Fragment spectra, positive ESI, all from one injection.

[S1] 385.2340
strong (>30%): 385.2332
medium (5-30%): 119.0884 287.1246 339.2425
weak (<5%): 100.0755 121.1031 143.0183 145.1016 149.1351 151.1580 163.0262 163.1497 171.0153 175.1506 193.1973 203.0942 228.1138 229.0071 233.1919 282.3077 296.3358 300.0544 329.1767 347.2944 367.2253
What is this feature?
Ion C22H34NaO4+, likely [M+Na]+ of C22H34O4; structure open. tR 479 s.

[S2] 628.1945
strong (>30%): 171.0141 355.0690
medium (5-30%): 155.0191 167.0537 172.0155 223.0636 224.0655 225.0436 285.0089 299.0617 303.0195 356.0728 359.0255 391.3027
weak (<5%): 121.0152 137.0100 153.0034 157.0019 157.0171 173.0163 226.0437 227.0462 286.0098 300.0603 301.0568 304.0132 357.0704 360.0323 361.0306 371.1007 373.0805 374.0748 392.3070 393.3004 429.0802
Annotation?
Reads as siloxane background ion. tR 489 s.

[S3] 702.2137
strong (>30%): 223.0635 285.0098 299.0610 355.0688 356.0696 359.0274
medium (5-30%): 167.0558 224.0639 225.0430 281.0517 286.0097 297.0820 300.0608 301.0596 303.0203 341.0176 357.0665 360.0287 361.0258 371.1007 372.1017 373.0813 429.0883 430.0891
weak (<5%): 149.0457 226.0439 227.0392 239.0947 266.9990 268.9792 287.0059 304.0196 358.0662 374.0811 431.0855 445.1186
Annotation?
Reads as siloxane background ion. tR 518 s.

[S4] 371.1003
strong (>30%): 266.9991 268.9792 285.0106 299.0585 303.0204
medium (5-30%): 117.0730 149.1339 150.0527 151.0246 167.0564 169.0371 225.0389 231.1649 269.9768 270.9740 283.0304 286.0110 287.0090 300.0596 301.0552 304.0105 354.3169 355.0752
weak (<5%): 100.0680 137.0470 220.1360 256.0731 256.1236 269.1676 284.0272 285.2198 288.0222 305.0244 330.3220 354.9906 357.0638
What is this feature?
Reads as siloxane background ion. tR 494 s.

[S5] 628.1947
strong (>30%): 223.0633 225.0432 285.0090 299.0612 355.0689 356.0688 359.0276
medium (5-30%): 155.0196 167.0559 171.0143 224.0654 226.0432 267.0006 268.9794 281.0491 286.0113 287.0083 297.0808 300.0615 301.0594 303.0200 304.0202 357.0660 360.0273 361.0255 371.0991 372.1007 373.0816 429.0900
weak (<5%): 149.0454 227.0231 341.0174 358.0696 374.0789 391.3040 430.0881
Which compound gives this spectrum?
Reads as siloxane background ion. tR 493 s.

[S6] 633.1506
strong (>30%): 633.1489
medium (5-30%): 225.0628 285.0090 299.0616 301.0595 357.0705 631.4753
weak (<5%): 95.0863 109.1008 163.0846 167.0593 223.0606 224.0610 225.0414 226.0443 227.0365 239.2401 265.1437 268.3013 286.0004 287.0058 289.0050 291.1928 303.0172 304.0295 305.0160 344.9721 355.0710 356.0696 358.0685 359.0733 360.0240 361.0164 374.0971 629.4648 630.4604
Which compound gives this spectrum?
By mass alone: 109.1008 C8H13+, 95.0863 C7H11+. tR 487 s.

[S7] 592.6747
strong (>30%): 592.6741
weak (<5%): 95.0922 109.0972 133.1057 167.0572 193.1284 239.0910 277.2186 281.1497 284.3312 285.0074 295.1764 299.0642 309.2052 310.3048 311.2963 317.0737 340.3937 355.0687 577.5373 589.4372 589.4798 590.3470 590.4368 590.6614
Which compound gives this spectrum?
Ion formula probably C41H86N+. tR 483 s.

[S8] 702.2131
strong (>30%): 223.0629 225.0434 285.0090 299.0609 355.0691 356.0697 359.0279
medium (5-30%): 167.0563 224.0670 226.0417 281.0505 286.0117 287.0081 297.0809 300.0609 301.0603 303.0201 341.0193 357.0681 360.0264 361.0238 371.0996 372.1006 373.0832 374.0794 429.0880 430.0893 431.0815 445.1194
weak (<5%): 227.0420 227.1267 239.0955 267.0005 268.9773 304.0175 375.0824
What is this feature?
Reads as siloxane background ion. tR 516 s.

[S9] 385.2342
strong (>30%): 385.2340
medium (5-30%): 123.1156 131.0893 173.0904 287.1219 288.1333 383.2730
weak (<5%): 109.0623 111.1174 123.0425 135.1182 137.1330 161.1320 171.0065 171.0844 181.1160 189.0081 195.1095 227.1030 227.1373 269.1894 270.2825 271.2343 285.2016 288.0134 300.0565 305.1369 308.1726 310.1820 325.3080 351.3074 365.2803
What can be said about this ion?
Ion formula probably C22H34NaO4+. tR 477 s.

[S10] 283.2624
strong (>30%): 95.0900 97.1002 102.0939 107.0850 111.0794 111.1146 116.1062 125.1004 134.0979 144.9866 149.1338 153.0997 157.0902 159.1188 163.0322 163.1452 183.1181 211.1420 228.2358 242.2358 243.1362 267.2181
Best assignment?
Ion formula probably C18H35O2+. Much of the strong signal is not assigned to this ion. tR 471 s.

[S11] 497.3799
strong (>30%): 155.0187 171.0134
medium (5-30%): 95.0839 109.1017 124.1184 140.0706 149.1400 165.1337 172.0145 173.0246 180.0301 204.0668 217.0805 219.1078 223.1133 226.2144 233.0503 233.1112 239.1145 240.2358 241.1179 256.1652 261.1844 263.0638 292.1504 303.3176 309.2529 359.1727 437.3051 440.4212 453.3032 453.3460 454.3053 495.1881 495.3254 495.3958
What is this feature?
By mass alone: 149.1400 C5H17N4O+, 109.1017 C8H13+. tR 485 s.

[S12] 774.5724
strong (>30%): 270.2428 [C16H32NO2+]
medium (5-30%): 118.1246 153.1277 [C10H17O+] 252.2321 [C16H30NO+] 271.2462 288.2536 [C16H34NO3+] 440.3731 [C26H50NO4+] 458.3840 [C26H52NO5+]
weak (<5%): 144.1027 171.1389 [C10H19O2+] 253.2346 289.2566 459.3852 628.5130 [C36H70NO7+] 629.5193
Annotation?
[M+H]+ of C42H79NO11; a weak lead is Rhizoleucinoside, CCCCCCCC(CC(=O)NC(CO)CC(C)C)OC(=O)CC(CCCCCCC)OC(=O)CC(CCCCCCC)OC1OC(C)C(O)C(O)C1O or something close to it. tR 479 s.
Ranked candidates for C42H79NO11 [M+H]+: Rhizoleucinoside, CCCCCCCC(CC(=O)NC(CO)CC(C)C)OC(=O)CC(CCCCCCC)OC(=O)CC(CCCCCCC)OC1OC(C)C(O)C(O)C1O (0.52) | other (0.48)

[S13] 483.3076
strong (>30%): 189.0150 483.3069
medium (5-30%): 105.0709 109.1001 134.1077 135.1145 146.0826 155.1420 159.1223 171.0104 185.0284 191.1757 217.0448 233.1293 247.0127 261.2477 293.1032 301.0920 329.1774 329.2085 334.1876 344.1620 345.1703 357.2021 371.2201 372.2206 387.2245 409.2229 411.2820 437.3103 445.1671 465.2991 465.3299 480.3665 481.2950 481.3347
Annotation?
Mass differences fit H2O to 465.2991. By mass alone: 105.0709 C8H9+. tR 488 s.

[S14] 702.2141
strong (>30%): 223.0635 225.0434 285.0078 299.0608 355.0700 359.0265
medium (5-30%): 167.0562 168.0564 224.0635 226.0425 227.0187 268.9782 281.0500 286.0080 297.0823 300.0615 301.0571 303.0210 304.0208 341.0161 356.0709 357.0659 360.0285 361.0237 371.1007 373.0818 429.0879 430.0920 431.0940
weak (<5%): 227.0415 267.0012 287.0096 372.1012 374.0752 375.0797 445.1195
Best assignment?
Reads as siloxane background ion. tR 513 s.

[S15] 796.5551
strong (>30%): 462.3542 [C26H49NNaO4+] 796.5551 [C42H79NNaO11+ precursor]
medium (5-30%): 292.2238 [C16H31NNaO2+] 357.1876 [C16H30NaO7+] 463.3567 527.3177 [C26H48NaO9+]
weak (<5%): 211.1283 293.2233 381.2590 [C29H33+] 382.2626 464.3604 528.3251 650.4966
What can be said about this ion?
[M+Na]+ of C42H79NO11; a weak lead is Rhizoleucinoside, CCCCCCCC(CC(=O)NC(CO)CC(C)C)OC(=O)CC(CCCCCCC)OC(=O)CC(CCCCCCC)OC1OC(C)C(O)C(O)C1O or something close to it. tR 480 s.
Ranked candidates for C42H79NO11 [M+Na]+: Rhizoleucinoside, CCCCCCCC(CC(=O)NC(CO)CC(C)C)OC(=O)CC(CCCCCCC)OC(=O)CC(CCCCCCC)OC1OC(C)C(O)C(O)C1O (0.65) | other (0.35)

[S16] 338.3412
strong (>30%): 256.2634 [C16H34NO+ loss of C6H10]
medium (5-30%): 107.0890 257.2658 338.3387 [C22H44NO+ precursor]
weak (<5%): 97.0335 106.0734 116.1065 128.1091 149.1381 186.1887 205.0754 231.0847 275.1420 279.2062 298.3095
Identity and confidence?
Ion C22H44NO+, likely [M+H]+ of C22H43NO; structure open. This scan alone may not settle the call. tR 498 s.

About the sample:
MS platform: maXis
This injection: run type: blank; method: C18 reverse phase, ESI positive, maXis Q-TOF
Project: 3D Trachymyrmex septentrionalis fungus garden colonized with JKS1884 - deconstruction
